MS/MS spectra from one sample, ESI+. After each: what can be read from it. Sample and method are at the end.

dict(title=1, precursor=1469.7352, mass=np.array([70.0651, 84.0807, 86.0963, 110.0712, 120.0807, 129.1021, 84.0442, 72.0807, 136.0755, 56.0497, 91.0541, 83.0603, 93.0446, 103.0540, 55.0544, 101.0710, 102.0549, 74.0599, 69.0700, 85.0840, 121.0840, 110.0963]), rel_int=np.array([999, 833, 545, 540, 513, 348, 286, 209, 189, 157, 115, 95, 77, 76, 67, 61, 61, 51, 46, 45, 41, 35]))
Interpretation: Low-mass fragments fit 136.0755 C8H10NO+, 129.1021 C6H13N2O+, 120.0807 C8H10N+, 110.0712 C5H8N3+, 103.0540 C8H7+, 102.0549 C4H8NO2+, 101.0710 C4H9N2O+, 93.0446 C5H5N2+, 91.0541 C7H7+, 86.0963 C5H12N+, 84.0807 C5H10N+, 84.0442 C4H6NO+, 83.0603 C4H7N2+, 74.0599 C3H8NO+, 72.0807 C4H10N+, 70.0651 C4H8N+, 56.0497 C3H6N+, 55.0544 C4H7+. Often a marker: 136.0755 (tyrosine immonium), 120.0807 (phenylalanine immonium), 110.0712 (histidine immonium); isomers are possible. No formula scored well. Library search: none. RT 5.1 min.

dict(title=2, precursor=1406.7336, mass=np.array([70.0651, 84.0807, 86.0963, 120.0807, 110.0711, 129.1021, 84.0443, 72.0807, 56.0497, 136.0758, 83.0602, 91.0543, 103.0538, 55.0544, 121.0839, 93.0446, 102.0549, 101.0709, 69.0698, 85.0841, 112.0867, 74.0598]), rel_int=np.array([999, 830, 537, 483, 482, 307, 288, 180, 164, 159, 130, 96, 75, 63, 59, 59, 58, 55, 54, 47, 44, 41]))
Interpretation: Low-mass fragments fit 136.0758 C8H10NO+, 129.1021 C6H13N2O+, 120.0807 C8H10N+, 110.0711 C5H8N3+, 103.0538 C8H7+, 102.0549 C4H8NO2+, 101.0709 C4H9N2O+, 93.0446 C5H5N2+, 91.0543 C7H7+, 86.0963 C5H12N+, 84.0807 C5H10N+, 84.0443 C4H6NO+, 83.0602 C4H7N2+, 72.0807 C4H10N+, 70.0651 C4H8N+, 69.0698 C5H9+, 56.0497 C3H6N+, 55.0544 C4H7+. Often a marker: 136.0758 (tyrosine immonium), 120.0807 (phenylalanine immonium), 110.0711 (histidine immonium); isomers are possible. No formula scored well. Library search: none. RT 5.2 min.

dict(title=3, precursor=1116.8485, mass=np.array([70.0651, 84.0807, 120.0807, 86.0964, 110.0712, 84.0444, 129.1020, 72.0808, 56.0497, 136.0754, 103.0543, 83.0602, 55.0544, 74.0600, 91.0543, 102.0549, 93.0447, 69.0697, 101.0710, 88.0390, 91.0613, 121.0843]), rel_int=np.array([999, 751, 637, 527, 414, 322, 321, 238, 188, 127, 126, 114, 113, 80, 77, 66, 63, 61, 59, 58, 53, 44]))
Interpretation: Low-mass fragments fit 136.0754 C8H10NO+, 129.1020 C6H13N2O+, 120.0807 C8H10N+, 110.0712 C5H8N3+, 103.0543 C8H7+, 102.0549 C4H8NO2+, 101.0710 C4H9N2O+, 93.0447 C5H5N2+, 91.0543 C7H7+, 88.0390 C3H6NO2+, 86.0964 C5H12N+, 84.0807 C5H10N+, 84.0444 C4H6NO+, 83.0602 C4H7N2+, 74.0600 C3H8NO+, 72.0808 C4H10N+, 70.0651 C4H8N+, 69.0697 C5H9+, 56.0497 C3H6N+, 55.0544 C4H7+. Often a marker: 120.0807 (phenylalanine immonium), 110.0712 (histidine immonium), 86.0964 (leucine or isoleucine immonium); isomers are possible. No formula scored well. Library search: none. RT 4.8 min.

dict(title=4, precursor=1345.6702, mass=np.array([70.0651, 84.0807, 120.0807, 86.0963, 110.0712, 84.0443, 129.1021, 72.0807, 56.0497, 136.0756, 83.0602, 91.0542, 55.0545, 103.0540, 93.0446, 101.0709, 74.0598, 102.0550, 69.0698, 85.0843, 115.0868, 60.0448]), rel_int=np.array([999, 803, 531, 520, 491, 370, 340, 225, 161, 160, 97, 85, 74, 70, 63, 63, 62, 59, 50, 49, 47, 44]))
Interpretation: Low-mass fragments fit 136.0756 C8H10NO+, 129.1021 C6H13N2O+, 120.0807 C8H10N+, 110.0712 C5H8N3+, 103.0540 C8H7+, 102.0550 C4H8NO2+, 101.0709 C4H9N2O+, 93.0446 C5H5N2+, 91.0542 C7H7+, 86.0963 C5H12N+, 84.0807 C5H10N+, 84.0443 C4H6NO+, 83.0602 C4H7N2+, 74.0598 C3H8NO+, 72.0807 C4H10N+, 70.0651 C4H8N+, 56.0497 C3H6N+, 55.0545 C4H7+. Often a marker: 136.0756 (tyrosine immonium), 120.0807 (phenylalanine immonium), 110.0712 (histidine immonium); isomers are possible. No formula scored well. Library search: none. RT 5.3 min.

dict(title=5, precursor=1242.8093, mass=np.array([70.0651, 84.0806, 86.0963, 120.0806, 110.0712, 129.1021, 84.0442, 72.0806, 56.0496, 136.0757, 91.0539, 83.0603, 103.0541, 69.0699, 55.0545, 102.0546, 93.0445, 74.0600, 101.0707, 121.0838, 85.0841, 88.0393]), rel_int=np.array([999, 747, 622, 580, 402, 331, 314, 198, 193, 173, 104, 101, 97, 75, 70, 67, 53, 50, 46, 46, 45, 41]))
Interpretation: Low-mass fragments fit 136.0757 C8H10NO+, 129.1021 C6H13N2O+, 120.0806 C8H10N+, 110.0712 C5H8N3+, 103.0541 C8H7+, 102.0546 C4H8NO2+, 93.0445 C5H5N2+, 91.0539 C7H7+, 86.0963 C5H12N+, 84.0806 C5H10N+, 84.0442 C4H6NO+, 83.0603 C4H7N2+, 74.0600 C3H8NO+, 72.0806 C4H10N+, 70.0651 C4H8N+, 69.0699 C5H9+, 56.0496 C3H6N+, 55.0545 C4H7+. Often a marker: 136.0757 (tyrosine immonium), 120.0806 (phenylalanine immonium), 110.0712 (histidine immonium); isomers are possible. No formula scored well. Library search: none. RT 4.9 min.

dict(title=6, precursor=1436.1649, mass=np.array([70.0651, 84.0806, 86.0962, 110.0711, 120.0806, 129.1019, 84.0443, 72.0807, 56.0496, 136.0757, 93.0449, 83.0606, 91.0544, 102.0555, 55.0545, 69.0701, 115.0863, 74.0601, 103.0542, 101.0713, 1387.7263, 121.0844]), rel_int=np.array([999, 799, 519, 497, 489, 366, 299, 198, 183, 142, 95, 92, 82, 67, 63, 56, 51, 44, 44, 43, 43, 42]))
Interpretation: Low-mass fragments fit 136.0757 C8H10NO+, 129.1019 C6H13N2O+, 120.0806 C8H10N+, 115.0863 C5H11N2O+, 110.0711 C5H8N3+, 93.0449 C5H5N2+, 91.0544 C7H7+, 86.0962 C5H12N+, 84.0806 C5H10N+, 84.0443 C4H6NO+, 83.0606 C4H7N2+, 72.0807 C4H10N+, 70.0651 C4H8N+, 69.0701 C5H9+, 56.0496 C3H6N+, 55.0545 C4H7+. Often a marker: 120.0806 (phenylalanine immonium), 110.0711 (histidine immonium), 86.0962 (leucine or isoleucine immonium); isomers are possible. No formula scored well. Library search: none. RT 5.8 min.

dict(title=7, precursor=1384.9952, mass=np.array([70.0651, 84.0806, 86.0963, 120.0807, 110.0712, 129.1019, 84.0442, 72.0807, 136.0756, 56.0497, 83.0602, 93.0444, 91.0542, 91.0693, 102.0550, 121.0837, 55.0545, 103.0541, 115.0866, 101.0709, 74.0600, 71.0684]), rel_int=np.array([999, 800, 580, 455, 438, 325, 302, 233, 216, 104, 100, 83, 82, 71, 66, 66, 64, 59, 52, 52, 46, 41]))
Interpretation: Low-mass fragments fit 136.0756 C8H10NO+, 129.1019 C6H13N2O+, 120.0807 C8H10N+, 115.0866 C5H11N2O+, 110.0712 C5H8N3+, 103.0541 C8H7+, 102.0550 C4H8NO2+, 101.0709 C4H9N2O+, 93.0444 C5H5N2+, 91.0542 C7H7+, 86.0963 C5H12N+, 84.0806 C5H10N+, 84.0442 C4H6NO+, 83.0602 C4H7N2+, 72.0807 C4H10N+, 70.0651 C4H8N+, 56.0497 C3H6N+, 55.0545 C4H7+. Often a marker: 136.0756 (tyrosine immonium), 120.0807 (phenylalanine immonium), 110.0712 (histidine immonium); isomers are possible. No formula scored well. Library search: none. RT 4.7 min.

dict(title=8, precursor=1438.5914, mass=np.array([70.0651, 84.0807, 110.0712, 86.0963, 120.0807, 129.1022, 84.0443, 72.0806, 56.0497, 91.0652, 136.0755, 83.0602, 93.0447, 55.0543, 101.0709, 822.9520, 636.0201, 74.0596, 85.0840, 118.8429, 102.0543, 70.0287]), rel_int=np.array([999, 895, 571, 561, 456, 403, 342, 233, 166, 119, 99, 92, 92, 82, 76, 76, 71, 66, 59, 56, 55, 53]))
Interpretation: Low-mass fragments fit 136.0755 C8H10NO+, 129.1022 C6H13N2O+, 120.0807 C8H10N+, 110.0712 C5H8N3+, 102.0543 C4H8NO2+, 101.0709 C4H9N2O+, 93.0447 C5H5N2+, 86.0963 C5H12N+, 84.0807 C5H10N+, 84.0443 C4H6NO+, 83.0602 C4H7N2+, 74.0596 C3H8NO+, 72.0806 C4H10N+, 70.0651 C4H8N+, 70.0287 C3H4NO+, 56.0497 C3H6N+, 55.0543 C4H7+. Often a marker: 120.0807 (phenylalanine immonium), 110.0712 (histidine immonium), 86.0963 (leucine or isoleucine immonium); isomers are possible. No formula scored well. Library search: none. RT 5.7 min.

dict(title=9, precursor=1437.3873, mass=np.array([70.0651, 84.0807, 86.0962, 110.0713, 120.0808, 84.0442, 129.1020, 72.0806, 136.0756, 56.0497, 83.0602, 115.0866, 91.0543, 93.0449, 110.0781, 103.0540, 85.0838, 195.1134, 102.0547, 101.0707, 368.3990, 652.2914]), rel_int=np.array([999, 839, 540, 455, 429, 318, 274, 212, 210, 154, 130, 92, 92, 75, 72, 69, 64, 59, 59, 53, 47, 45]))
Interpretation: Low-mass fragments fit 136.0756 C8H10NO+, 129.1020 C6H13N2O+, 120.0808 C8H10N+, 115.0866 C5H11N2O+, 110.0713 C5H8N3+, 103.0540 C8H7+, 102.0547 C4H8NO2+, 101.0707 C4H9N2O+, 93.0449 C5H5N2+, 91.0543 C7H7+, 86.0962 C5H12N+, 84.0807 C5H10N+, 84.0442 C4H6NO+, 83.0602 C4H7N2+, 72.0806 C4H10N+, 70.0651 C4H8N+, 56.0497 C3H6N+. Often a marker: 136.0756 (tyrosine immonium), 120.0808 (phenylalanine immonium), 110.0713 (histidine immonium); isomers are possible. No formula scored well. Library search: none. RT 5.5 min.

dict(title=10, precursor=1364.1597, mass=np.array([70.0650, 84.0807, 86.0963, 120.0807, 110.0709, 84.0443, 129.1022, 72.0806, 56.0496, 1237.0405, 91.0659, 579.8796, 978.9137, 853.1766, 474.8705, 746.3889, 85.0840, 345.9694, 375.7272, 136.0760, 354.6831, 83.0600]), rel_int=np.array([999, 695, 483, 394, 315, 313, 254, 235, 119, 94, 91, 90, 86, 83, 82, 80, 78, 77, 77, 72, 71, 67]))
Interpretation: Low-mass fragments fit 136.0760 C8H10NO+, 129.1022 C6H13N2O+, 120.0807 C8H10N+, 110.0709 C5H8N3+, 86.0963 C5H12N+, 84.0807 C5H10N+, 84.0443 C4H6NO+, 83.0600 C4H7N2+, 72.0806 C4H10N+, 70.0650 C4H8N+, 56.0496 C3H6N+. Often a marker: 120.0807 (phenylalanine immonium), 110.0709 (histidine immonium), 86.0963 (leucine or isoleucine immonium); isomers are possible. No formula scored well. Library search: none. RT 5.0 min.

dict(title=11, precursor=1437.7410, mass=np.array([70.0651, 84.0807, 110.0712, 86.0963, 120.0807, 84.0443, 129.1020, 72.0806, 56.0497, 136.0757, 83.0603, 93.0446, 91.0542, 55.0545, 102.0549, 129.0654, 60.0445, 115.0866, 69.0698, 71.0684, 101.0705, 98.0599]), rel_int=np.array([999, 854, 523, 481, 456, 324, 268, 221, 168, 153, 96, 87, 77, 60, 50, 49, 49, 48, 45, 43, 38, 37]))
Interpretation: Low-mass fragments fit 136.0757 C8H10NO+, 129.1020 C6H13N2O+, 120.0807 C8H10N+, 110.0712 C5H8N3+, 93.0446 C5H5N2+, 91.0542 C7H7+, 86.0963 C5H12N+, 84.0807 C5H10N+, 84.0443 C4H6NO+, 83.0603 C4H7N2+, 72.0806 C4H10N+, 70.0651 C4H8N+, 56.0497 C3H6N+, 55.0545 C4H7+. Often a marker: 136.0757 (tyrosine immonium), 120.0807 (phenylalanine immonium), 110.0712 (histidine immonium); isomers are possible. No formula scored well. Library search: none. RT 5.4 min.

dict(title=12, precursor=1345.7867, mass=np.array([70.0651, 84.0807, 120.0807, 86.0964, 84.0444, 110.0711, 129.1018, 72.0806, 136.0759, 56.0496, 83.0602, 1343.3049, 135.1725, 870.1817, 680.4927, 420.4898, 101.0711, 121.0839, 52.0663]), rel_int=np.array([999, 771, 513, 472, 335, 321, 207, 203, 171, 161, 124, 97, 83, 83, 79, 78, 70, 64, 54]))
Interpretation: Low-mass fragments fit 136.0759 C8H10NO+, 129.1018 C6H13N2O+, 120.0807 C8H10N+, 110.0711 C5H8N3+, 101.0711 C4H9N2O+, 86.0964 C5H12N+, 84.0807 C5H10N+, 84.0444 C4H6NO+, 83.0602 C4H7N2+, 72.0806 C4H10N+, 70.0651 C4H8N+, 56.0496 C3H6N+. Often a marker: 136.0759 (tyrosine immonium), 120.0807 (phenylalanine immonium), 110.0711 (histidine immonium); isomers are possible. No formula scored well. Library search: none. RT 6.1 min.

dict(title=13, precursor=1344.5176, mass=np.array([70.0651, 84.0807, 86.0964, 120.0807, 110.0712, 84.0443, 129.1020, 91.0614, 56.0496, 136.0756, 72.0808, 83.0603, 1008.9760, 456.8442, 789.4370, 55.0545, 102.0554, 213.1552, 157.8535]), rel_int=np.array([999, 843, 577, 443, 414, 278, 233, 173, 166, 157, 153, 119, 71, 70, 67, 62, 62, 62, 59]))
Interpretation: Low-mass fragments fit 136.0756 C8H10NO+, 129.1020 C6H13N2O+, 120.0807 C8H10N+, 110.0712 C5H8N3+, 86.0964 C5H12N+, 84.0807 C5H10N+, 84.0443 C4H6NO+, 83.0603 C4H7N2+, 72.0808 C4H10N+, 70.0651 C4H8N+, 56.0496 C3H6N+, 55.0545 C4H7+. Often a marker: 136.0756 (tyrosine immonium), 120.0807 (phenylalanine immonium), 110.0712 (histidine immonium); isomers are possible. No formula scored well. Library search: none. RT 6.0 min.

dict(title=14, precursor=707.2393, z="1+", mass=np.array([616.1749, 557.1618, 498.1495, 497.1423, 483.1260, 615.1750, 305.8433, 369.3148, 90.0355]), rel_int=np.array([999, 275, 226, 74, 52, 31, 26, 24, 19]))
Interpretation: Mass differences fit C3H9NO2 to 616.1749. Formula candidates: C27H45N2NaO16P+ (90% of fragment height). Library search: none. RT 6.2 min.

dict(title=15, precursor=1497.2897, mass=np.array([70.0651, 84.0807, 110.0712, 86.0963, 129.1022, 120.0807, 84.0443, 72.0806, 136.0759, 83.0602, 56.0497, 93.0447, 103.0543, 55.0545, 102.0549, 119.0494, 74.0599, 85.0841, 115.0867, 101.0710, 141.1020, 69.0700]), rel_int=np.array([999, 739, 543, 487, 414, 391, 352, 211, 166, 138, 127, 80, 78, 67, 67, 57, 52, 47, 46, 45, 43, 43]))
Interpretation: Low-mass fragments fit 136.0759 C8H10NO+, 129.1022 C6H13N2O+, 120.0807 C8H10N+, 110.0712 C5H8N3+, 103.0543 C8H7+, 102.0549 C4H8NO2+, 93.0447 C5H5N2+, 86.0963 C5H12N+, 84.0807 C5H10N+, 84.0443 C4H6NO+, 83.0602 C4H7N2+, 74.0599 C3H8NO+, 72.0806 C4H10N+, 70.0651 C4H8N+, 56.0497 C3H6N+, 55.0545 C4H7+. Often a marker: 136.0759 (tyrosine immonium), 120.0807 (phenylalanine immonium), 110.0712 (histidine immonium); isomers are possible. No formula scored well. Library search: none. RT 5.5 min.

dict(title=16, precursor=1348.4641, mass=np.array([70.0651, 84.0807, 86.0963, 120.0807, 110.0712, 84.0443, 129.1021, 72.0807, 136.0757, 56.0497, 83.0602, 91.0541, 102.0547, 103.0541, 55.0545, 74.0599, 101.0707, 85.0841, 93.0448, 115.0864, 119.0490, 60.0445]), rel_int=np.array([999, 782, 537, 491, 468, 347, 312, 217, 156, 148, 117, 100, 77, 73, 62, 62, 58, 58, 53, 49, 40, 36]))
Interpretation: Low-mass fragments fit 136.0757 C8H10NO+, 129.1021 C6H13N2O+, 120.0807 C8H10N+, 110.0712 C5H8N3+, 103.0541 C8H7+, 102.0547 C4H8NO2+, 101.0707 C4H9N2O+, 93.0448 C5H5N2+, 91.0541 C7H7+, 86.0963 C5H12N+, 84.0807 C5H10N+, 84.0443 C4H6NO+, 83.0602 C4H7N2+, 74.0599 C3H8NO+, 72.0807 C4H10N+, 70.0651 C4H8N+, 56.0497 C3H6N+, 55.0545 C4H7+. Often a marker: 136.0757 (tyrosine immonium), 120.0807 (phenylalanine immonium), 110.0712 (histidine immonium); isomers are possible. No formula scored well. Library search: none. RT 5.2 min.

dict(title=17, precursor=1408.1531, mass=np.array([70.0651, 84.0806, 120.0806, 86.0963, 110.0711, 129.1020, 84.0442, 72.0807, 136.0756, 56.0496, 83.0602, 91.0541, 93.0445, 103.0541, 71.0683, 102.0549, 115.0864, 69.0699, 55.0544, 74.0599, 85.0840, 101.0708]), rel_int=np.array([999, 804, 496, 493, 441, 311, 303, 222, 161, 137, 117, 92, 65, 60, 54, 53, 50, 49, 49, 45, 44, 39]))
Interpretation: Low-mass fragments fit 136.0756 C8H10NO+, 129.1020 C6H13N2O+, 120.0806 C8H10N+, 115.0864 C5H11N2O+, 110.0711 C5H8N3+, 103.0541 C8H7+, 102.0549 C4H8NO2+, 93.0445 C5H5N2+, 91.0541 C7H7+, 86.0963 C5H12N+, 84.0806 C5H10N+, 84.0442 C4H6NO+, 83.0602 C4H7N2+, 72.0807 C4H10N+, 70.0651 C4H8N+, 56.0496 C3H6N+. Often a marker: 136.0756 (tyrosine immonium), 120.0806 (phenylalanine immonium), 110.0711 (histidine immonium); isomers are possible. No formula scored well. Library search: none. RT 5.0 min.

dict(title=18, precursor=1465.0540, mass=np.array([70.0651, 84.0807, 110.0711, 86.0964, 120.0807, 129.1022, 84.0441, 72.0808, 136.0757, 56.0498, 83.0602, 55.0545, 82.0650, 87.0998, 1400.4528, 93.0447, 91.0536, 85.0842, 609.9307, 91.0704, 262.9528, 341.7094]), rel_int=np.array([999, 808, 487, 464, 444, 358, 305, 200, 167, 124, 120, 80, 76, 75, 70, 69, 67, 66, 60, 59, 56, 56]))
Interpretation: Low-mass fragments fit 136.0757 C8H10NO+, 129.1022 C6H13N2O+, 120.0807 C8H10N+, 110.0711 C5H8N3+, 93.0447 C5H5N2+, 91.0536 C7H7+, 86.0964 C5H12N+, 84.0807 C5H10N+, 84.0441 C4H6NO+, 83.0602 C4H7N2+, 82.0650 C5H8N+, 72.0808 C4H10N+, 70.0651 C4H8N+, 56.0498 C3H6N+, 55.0545 C4H7+. Often a marker: 136.0757 (tyrosine immonium), 120.0807 (phenylalanine immonium), 110.0711 (histidine immonium); isomers are possible. No formula scored well. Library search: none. RT 6.5 min.

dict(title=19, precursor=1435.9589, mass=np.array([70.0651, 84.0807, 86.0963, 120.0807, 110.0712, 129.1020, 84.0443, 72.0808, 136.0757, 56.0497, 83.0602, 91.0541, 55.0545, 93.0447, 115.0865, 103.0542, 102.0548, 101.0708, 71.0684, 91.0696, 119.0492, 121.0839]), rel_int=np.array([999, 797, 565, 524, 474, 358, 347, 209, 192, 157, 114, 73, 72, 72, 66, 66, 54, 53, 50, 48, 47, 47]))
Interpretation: Low-mass fragments fit 136.0757 C8H10NO+, 129.1020 C6H13N2O+, 120.0807 C8H10N+, 115.0865 C5H11N2O+, 110.0712 C5H8N3+, 103.0542 C8H7+, 102.0548 C4H8NO2+, 101.0708 C4H9N2O+, 93.0447 C5H5N2+, 91.0541 C7H7+, 86.0963 C5H12N+, 84.0807 C5H10N+, 84.0443 C4H6NO+, 83.0602 C4H7N2+, 72.0808 C4H10N+, 70.0651 C4H8N+, 56.0497 C3H6N+, 55.0545 C4H7+. Often a marker: 136.0757 (tyrosine immonium), 120.0807 (phenylalanine immonium), 110.0712 (histidine immonium); isomers are possible. No formula scored well. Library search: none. RT 5.5 min.

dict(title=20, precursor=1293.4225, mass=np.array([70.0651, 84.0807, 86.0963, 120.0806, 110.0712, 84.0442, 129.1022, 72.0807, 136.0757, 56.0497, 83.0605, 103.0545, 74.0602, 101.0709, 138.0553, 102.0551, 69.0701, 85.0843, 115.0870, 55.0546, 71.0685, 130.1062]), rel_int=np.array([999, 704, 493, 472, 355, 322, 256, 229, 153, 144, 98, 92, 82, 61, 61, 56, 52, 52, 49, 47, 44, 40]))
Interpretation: Low-mass fragments fit 138.0553 C7H8NO2+, 136.0757 C8H10NO+, 129.1022 C6H13N2O+, 120.0806 C8H10N+, 110.0712 C5H8N3+, 103.0545 C8H7+, 102.0551 C4H8NO2+, 101.0709 C4H9N2O+, 86.0963 C5H12N+, 84.0807 C5H10N+, 84.0442 C4H6NO+, 83.0605 C4H7N2+, 74.0602 C3H8NO+, 72.0807 C4H10N+, 70.0651 C4H8N+, 69.0701 C5H9+, 56.0497 C3H6N+. Often a marker: 136.0757 (tyrosine immonium), 120.0806 (phenylalanine immonium), 110.0712 (histidine immonium); isomers are possible. No formula scored well. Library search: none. RT 5.3 min.

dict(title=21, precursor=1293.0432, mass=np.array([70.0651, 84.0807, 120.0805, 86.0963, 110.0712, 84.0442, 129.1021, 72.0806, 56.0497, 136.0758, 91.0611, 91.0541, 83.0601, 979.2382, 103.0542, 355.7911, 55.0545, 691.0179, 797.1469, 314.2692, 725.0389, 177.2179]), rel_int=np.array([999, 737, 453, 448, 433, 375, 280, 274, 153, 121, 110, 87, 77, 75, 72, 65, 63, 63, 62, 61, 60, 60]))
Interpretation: Low-mass fragments fit 136.0758 C8H10NO+, 129.1021 C6H13N2O+, 120.0805 C8H10N+, 110.0712 C5H8N3+, 103.0542 C8H7+, 91.0541 C7H7+, 86.0963 C5H12N+, 84.0807 C5H10N+, 84.0442 C4H6NO+, 83.0601 C4H7N2+, 72.0806 C4H10N+, 70.0651 C4H8N+, 56.0497 C3H6N+, 55.0545 C4H7+. Often a marker: 120.0805 (phenylalanine immonium), 110.0712 (histidine immonium), 86.0963 (leucine or isoleucine immonium); isomers are possible. No formula scored well. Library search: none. RT 5.8 min.

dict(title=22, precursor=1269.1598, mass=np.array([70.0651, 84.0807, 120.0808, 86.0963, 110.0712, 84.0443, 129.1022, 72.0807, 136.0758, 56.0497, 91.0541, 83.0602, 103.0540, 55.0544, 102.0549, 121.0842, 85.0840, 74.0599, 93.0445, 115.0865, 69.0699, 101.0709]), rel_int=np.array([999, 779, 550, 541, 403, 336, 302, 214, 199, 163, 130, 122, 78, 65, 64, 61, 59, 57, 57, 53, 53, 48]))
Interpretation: Low-mass fragments fit 136.0758 C8H10NO+, 129.1022 C6H13N2O+, 120.0808 C8H10N+, 115.0865 C5H11N2O+, 110.0712 C5H8N3+, 103.0540 C8H7+, 102.0549 C4H8NO2+, 93.0445 C5H5N2+, 91.0541 C7H7+, 86.0963 C5H12N+, 84.0807 C5H10N+, 84.0443 C4H6NO+, 83.0602 C4H7N2+, 74.0599 C3H8NO+, 72.0807 C4H10N+, 70.0651 C4H8N+, 69.0699 C5H9+, 56.0497 C3H6N+, 55.0544 C4H7+. Often a marker: 136.0758 (tyrosine immonium), 120.0808 (phenylalanine immonium), 110.0712 (histidine immonium); isomers are possible. No formula scored well. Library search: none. RT 5.3 min.

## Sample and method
Species: Mus musculus
MS platform: Q Exactive
Preparation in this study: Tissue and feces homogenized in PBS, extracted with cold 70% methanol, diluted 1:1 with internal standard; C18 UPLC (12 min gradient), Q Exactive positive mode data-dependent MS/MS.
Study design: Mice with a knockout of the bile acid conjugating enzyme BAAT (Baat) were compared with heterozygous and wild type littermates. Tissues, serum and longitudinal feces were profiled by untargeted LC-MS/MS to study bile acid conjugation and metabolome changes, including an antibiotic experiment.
Run details: material: blood serum; extract: 70% methanol; genotype: Baat knockout
Title: BAAT knockout mouse metabolome
Repository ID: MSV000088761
